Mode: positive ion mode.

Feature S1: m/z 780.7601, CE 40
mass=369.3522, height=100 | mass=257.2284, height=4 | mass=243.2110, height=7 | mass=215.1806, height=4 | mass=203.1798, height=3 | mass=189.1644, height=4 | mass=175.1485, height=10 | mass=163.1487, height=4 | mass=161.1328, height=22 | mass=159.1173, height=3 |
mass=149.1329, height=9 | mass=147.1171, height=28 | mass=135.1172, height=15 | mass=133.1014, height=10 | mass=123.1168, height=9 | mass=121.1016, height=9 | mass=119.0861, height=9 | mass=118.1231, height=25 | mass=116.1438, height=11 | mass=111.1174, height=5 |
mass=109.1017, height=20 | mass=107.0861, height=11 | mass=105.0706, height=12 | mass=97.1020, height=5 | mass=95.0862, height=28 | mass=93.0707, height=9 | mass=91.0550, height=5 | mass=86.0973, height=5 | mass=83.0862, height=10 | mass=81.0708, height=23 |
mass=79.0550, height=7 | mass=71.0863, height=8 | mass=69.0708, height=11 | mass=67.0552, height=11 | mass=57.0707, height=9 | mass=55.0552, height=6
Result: Ion formula C53H98NO2+; adduct and structure open. RT = 12.2 min.
Peaks: 189.1644 C14H21+ | 175.1485 C13H19+ | 163.1487 C12H19+ | 161.1328 C12H17+ | 149.1329 C11H17+ | 147.1171 C11H15+ | 135.1172 C10H15+ | 133.1014 C10H13+ | 123.1168 C9H15+ | 121.1016 C9H13+ | 119.0861 C9H11+ | 111.1174 C8H15+ | 109.1017 C8H13+ | 107.0861 C8H11+ | 105.0706 C8H9+ | 97.1020 C7H13+ | 95.0862 C7H11+ | 93.0707 C7H9+ | 91.0550 C7H7+ | 83.0862 C6H11+ | 81.0708 C6H9+ | 79.0550 C6H7+ | 71.0863 C5H11+ | 69.0708 C5H9+ | 67.0552 C5H7+ | 57.0707 C4H9+ | 55.0552 C4H7+

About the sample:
Species: Homo sapiens; Rickettsia parkeri
Instrument: Thermo Q Exactive HF hybrid Orbitrap
Sample metadata: strain: A549; treatment: Rickettsia parkeri infection; material: A549 cells; time: 4 days
Project: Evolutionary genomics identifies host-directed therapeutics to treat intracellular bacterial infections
